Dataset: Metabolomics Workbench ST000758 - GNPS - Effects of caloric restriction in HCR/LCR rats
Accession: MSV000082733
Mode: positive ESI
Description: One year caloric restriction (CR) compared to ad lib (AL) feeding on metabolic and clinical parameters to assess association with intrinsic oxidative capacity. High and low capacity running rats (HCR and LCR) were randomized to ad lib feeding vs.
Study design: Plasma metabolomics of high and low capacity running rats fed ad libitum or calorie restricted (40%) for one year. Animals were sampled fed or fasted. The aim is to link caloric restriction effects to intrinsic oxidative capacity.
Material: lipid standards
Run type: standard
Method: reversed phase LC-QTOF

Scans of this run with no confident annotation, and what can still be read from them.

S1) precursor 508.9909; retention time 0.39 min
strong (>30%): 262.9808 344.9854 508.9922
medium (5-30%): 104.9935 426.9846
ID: Reads as inorganic or metal-containing ion.

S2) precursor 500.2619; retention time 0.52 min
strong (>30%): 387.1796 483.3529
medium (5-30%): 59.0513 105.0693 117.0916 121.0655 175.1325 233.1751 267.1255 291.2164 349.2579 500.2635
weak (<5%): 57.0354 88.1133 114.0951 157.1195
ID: By mass alone: 121.0655 C8H9O+, 117.0916 C6H13O2+, 105.0693 C8H9+.

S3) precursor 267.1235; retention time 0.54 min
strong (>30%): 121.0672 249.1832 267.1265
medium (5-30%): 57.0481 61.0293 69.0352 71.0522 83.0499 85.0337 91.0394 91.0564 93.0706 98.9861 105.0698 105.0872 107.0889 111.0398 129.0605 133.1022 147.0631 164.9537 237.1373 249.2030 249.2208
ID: By mass alone: 105.0698 C8H9+, 93.0706 C7H9+, 91.0394 C3H7O3+, 83.0499 C5H7O+.

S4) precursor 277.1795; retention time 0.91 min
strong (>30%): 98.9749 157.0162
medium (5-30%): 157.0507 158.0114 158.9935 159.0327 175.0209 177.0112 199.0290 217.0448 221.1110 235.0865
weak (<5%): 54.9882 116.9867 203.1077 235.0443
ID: Likely calcium adduct ion: CaC11H29N2O3+.

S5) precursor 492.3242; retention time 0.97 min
strong (>30%): 307.1068 363.1720 [C20H28O4P+] 419.2355 [C24H36O4P+ loss of C4H11N] 475.2946 [C28H44O4P+ loss of NH3]
medium (5-30%): 251.0444 307.1268 432.2515
weak (<5%): 362.0174 363.1926 406.0504 457.2639 475.3296
ID: Best ion formula, uncertain: C28H47NO4P+. The call may need more than this one scan.
Ranked candidates for C28H43O4P [M+NH4]+: bis(2,4-ditert-butylphenyl) hydrogen phosphate, CC(C)(C)c1ccc(OP(=O)(O)Oc2ccc(C(C)(C)C)cc2C(C)(C)C)c(C(C)(C)C)c1 0.15; bis(2,6-ditert-butylphenyl) hydrogen phosphate, CC(C)(C)c1cccc(C(C)(C)C)c1OP(=O)(O)Oc1c(C(C)(C)C)cccc1C(C)(C)C 0.04; something else 0.81

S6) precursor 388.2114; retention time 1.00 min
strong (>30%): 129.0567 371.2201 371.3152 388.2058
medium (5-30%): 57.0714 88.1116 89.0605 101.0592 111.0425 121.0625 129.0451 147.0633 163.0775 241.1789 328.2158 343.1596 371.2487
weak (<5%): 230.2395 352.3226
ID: By mass alone: 129.0451 C8H5N2+, 89.0605 C4H9O2+, 88.1116 C5H14N+. Often a marker: 89.0605 (polyethylene glycol unit); isomers are possible.

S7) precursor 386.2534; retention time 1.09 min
strong (>30%): 281.1739 [C16H25O4+] 323.2288 386.2526 [C20H36NO6+ (precursor)]
medium (5-30%): 57.0740 119.0885 165.0913 [C10H13O2+] 179.1036 202.0822 209.1535 [C13H21O2+] 221.1517 223.0955 225.1120 [C12H17O4+] 235.0952 249.1444 266.1448 281.1523 291.1605 [C17H23O4+ loss of C3H13NO2] 326.1661 345.2624 351.2123 351.2312 369.1216 369.2605
weak (<5%): 74.0985 102.1285 [C6H16N+] 139.0721 207.1009 [C12H15O3+] 253.0982 281.1949 369.2274
ID: Best ion formula, uncertain: C20H36NO6+.

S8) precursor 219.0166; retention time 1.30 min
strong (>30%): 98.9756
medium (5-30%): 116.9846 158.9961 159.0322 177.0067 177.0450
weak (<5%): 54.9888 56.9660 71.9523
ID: Reads as metal adduct ion.

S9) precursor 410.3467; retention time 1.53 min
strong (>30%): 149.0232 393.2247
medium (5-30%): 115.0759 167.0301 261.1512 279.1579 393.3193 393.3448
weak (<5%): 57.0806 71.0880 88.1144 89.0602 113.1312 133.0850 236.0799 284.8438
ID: Neutral losses: NH3 to 393.3193. By mass alone: 115.0759 C6H11O2+.

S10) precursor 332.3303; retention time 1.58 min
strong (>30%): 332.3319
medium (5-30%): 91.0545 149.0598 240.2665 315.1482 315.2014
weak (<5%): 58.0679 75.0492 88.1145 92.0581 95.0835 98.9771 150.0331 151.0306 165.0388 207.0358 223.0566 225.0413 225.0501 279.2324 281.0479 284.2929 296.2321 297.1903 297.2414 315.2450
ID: Best ion formula, uncertain: C23H42N+.

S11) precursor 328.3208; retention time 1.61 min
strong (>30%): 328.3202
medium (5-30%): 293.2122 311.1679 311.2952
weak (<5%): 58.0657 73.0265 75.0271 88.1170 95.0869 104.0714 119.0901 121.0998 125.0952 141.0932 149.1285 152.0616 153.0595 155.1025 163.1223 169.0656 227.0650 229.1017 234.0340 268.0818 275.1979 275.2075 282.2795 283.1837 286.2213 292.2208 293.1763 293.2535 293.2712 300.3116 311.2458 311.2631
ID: Best ion formula, uncertain: C20H42NO2+.

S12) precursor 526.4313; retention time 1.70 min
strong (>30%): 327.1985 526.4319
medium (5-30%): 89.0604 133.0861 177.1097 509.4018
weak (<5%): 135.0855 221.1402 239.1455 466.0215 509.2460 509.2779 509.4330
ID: Best ion formula, uncertain: C27H60NO8+. The call may need more than this one scan.

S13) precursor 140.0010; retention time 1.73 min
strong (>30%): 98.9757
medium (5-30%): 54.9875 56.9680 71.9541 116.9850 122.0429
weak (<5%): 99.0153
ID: Reads as inorganic or metal-containing ion.

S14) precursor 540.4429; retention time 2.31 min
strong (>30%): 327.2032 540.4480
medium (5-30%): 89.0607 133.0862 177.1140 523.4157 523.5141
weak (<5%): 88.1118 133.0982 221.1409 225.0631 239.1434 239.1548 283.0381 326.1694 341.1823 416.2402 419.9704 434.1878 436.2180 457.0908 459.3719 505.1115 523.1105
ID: Neutral losses: NH3 to 523.4157. By mass alone: 133.0862 C6H13O3+, 88.1118 C5H14N+. Often a marker: 133.0862 (polyethylene glycol unit); isomers are possible.

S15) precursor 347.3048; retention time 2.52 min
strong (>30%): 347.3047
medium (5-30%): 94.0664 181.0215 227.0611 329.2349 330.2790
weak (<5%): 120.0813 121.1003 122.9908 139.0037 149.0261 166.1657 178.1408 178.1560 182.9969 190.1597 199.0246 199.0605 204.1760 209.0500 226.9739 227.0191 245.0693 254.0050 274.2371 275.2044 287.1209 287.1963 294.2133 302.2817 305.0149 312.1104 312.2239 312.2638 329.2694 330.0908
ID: Neutral losses: NH3 to 330.2790. By mass alone: 120.0813 C8H10N+. Ranked ion formulas (unconfirmed): C22H39N2O+ (score 0.41, explains 21%).
